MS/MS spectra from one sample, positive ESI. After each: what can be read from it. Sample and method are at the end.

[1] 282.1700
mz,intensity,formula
70.0659,5,C4H8N+
84.9604,14,
102.9707,2,
114.0553,10,C5H8NO2+ (loss of C10H16O2)
121.1013,7,C9H13+ (loss of C6H11NO4)
162.9734,7,
178.1225,2,C11H16NO+ (loss of C4H8O3)
180.9842,29,
198.9950,6,
222.1488,24,C13H20NO2+ (loss of C2H4O2)
236.1646,4,C14H22NO2+ (loss of CH2O2)
240.9876,5,
250.1436,13,C14H20NO3+ (loss of CH4O)
282.1699,100,C15H24NO4+ precursor
Interpretation: Tentative composition C15H24NO4+. RT 1.1 min.

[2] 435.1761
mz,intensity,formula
154.0861,4,C8H12NO2+
174.0552,1,
175.0624,5,C10H9NO2+•
176.0706,1,
196.0969,1,C10H14NO3+
198.1126,15,C10H16NO3+
203.0811,5,C11H11N2O2+
217.0970,3,C12H13N2O2+
228.0864,26,C10H14NO5+
257.1254,35,C12H19NO5+•
383.4301,1,
417.1642,3,
418.1726,16,C21H26N2O7+•
435.1757,100,C21H27N2O8+ precursor
Interpretation: Tentative composition C21H27N2O8+. Another ion of the same compound would help confirm this. RT 1.0 min.

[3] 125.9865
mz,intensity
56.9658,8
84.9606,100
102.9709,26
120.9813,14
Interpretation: Probably not a sample metabolite as such: calcium adduct ion, CaC3H4NO2+. RT 0.2 min.

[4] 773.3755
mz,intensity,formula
140.1067,2,
170.0838,14,C11H10N2+•
171.0916,4,
182.0836,2,
185.1072,10,C12H13N2+
239.1177,3,
268.1571,3,
282.1725,6,
308.1275,11,
311.1751,3,
369.1807,10,C21H25N2O4+
370.1887,6,C18H28NO7+
387.1911,100,C21H27N2O5+
Interpretation: Tentative composition C42H53N4O10+. Another ion of the same compound would help confirm this. RT 1.4 min.

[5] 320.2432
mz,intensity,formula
85.0655,4,C5H9O+
99.0443,4,C5H7O2+
99.0809,6,C6H11O+
111.0808,100,C7H11O+
121.1013,4,
125.0963,13,C8H13O+ (loss of C8H21NO4)
139.1119,4,C9H15O+ (loss of C7H19NO4)
141.0906,8,C8H13O2+ (loss of C8H21NO3)
163.1120,6,C11H15O+ (loss of C5H19NO4)
181.1224,11,
203.1434,4,C14H19O+ (loss of C2H15NO4)
221.1537,24,C14H21O2+ (loss of C2H13NO3)
239.1642,29,C14H23O3+ (loss of C2H11NO2)
257.1746,76,C14H25O4+ (loss of C2H9NO)
Interpretation: Likely formula C16H30O5 ([M+NH4]+, ion C16H34NO5+). RT 1.4 min.

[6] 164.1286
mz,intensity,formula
55.9354,3,
58.0660,4,C3H8N+ (loss of C4H10O3)
84.9603,2,
90.9483,2,
102.0919,9,C5H12NO+ (loss of C2H6O2)
116.0709,2,C5H10NO2+ (loss of C2H8O)
118.0866,11,C5H12NO2+ (loss of C2H6O)
118.9677,4,
119.9757,4,
120.1022,15,C5H14NO2+ (loss of C2H4O)
134.0319,5,
136.0474,5,
146.0814,2,
164.1283,100,C7H18NO3+ precursor
Interpretation: Likely formula C7H17NO3 ([M+H]+, ion C7H18NO3+). RT 0.2 min.

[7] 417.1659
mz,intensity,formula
81.0707,6,C6H9+
93.0705,5,C7H9+
106.0657,6,C7H8N+
130.0652,38,C9H8N+
148.0757,72,C9H10NO+
166.0862,5,C9H12NO2+
252.0867,4,C12H14NO5+ (loss of C9H11NO2)
254.1027,5,C12H16NO5+ (loss of C9H9NO2)
264.0857,5,
270.0971,10,C12H16NO6+ (loss of C9H9NO)
282.0969,9,C13H16NO6+ (loss of C8H9NO)
324.1074,6,C15H18NO7+ (loss of C6H7N)
399.1543,37,C21H23N2O6+ (loss of H2O)
417.1649,100,C21H25N2O7+ precursor
Interpretation: Tentative composition C21H25N2O7+. RT 1.5 min.

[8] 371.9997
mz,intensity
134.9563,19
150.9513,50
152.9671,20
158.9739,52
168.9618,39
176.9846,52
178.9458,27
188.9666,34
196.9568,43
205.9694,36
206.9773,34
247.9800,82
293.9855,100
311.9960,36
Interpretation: Reads as inorganic or metal-containing ion. RT 0.5 min.

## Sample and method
Source: Tabernaemontana bovina
Instrument: Q Exactive
Preparation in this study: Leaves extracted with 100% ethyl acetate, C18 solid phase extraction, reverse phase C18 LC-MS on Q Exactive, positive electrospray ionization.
Study design: A toy ecometabolomics dataset of leaf extracts from many tropical plant species, each species sampled once or twice. It was built for a workshop on synthesising plant metabolomics with biodiversity and ecology. There is no treatment contrast.
Material: leaves
Method: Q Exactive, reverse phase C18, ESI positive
Extract: ethyl acetate (100%)
Title: sdiv ecometabolomics toydataset
